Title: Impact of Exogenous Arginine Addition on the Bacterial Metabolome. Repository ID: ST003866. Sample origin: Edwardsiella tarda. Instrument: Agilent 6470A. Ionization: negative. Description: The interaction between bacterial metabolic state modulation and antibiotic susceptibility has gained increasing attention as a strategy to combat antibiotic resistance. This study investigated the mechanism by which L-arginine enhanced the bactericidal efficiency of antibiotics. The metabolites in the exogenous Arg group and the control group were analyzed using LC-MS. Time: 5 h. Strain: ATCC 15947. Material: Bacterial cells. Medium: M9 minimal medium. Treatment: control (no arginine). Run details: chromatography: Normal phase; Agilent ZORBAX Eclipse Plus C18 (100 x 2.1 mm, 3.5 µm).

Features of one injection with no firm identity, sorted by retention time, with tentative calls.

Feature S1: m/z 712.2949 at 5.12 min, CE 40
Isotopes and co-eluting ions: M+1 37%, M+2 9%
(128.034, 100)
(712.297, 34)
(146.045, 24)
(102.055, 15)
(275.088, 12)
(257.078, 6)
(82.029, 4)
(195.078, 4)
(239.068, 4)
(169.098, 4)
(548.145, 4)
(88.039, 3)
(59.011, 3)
No confident formula. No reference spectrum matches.

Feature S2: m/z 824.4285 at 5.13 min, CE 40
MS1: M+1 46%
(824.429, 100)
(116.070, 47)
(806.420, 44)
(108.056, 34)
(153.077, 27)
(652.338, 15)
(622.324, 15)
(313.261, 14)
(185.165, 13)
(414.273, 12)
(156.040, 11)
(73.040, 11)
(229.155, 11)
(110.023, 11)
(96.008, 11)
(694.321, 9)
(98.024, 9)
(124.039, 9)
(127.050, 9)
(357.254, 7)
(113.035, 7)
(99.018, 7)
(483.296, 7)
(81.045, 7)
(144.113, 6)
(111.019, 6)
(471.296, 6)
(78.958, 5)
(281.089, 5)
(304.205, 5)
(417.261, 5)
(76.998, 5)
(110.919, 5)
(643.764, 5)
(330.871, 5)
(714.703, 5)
No confident formula. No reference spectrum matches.

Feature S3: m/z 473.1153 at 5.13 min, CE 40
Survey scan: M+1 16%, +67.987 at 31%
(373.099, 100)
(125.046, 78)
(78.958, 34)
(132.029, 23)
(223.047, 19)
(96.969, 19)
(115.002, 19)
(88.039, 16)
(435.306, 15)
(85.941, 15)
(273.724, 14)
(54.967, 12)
Tentative formulas, best first: C15H26N2O13P- (76% of fragment height). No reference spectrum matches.

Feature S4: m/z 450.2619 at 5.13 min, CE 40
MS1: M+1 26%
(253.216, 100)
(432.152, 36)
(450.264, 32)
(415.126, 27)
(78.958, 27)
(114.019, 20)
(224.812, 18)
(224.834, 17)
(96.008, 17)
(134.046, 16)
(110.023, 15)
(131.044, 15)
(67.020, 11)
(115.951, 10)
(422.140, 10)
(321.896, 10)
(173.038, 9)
Likely formula C21H42NO7P ([M-H]-, ion C21H41NO7P-). Confidence 0.74.
Peak formulas, by exact mass: 450.264: precursor | 253.216: C16H29O2- | 134.046: C4H8NO4- | 114.019: C4H4NO3- | 110.023: C5H4NO2- | 96.008: C4H2NO2- | 78.958: O3P-

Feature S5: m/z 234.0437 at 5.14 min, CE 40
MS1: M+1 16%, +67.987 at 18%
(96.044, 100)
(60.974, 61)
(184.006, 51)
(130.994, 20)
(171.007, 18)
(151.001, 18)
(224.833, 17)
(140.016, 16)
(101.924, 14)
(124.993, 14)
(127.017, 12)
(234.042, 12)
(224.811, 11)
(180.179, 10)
Tentative formulas, best first: C8H12NO5S- (51% of fragment height). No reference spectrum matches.

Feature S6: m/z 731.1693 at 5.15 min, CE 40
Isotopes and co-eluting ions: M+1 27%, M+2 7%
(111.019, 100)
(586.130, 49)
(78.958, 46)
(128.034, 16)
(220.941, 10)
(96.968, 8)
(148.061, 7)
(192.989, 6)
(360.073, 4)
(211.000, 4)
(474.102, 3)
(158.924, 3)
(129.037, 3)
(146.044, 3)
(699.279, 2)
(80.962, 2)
No confident formula. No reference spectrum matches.

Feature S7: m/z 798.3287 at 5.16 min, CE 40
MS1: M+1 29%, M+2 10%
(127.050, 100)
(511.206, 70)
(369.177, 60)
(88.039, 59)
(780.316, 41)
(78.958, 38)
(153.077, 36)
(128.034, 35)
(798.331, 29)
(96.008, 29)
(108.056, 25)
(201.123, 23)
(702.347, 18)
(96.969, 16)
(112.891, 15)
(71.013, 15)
Mass differences fit H2O to 780.316. No confident formula. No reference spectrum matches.

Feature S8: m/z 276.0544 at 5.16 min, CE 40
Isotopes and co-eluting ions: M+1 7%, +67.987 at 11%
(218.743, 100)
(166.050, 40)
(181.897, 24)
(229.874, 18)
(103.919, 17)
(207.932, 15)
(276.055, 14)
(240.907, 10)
Reads as inorganic or metal-containing ion. Confidence 0.65.
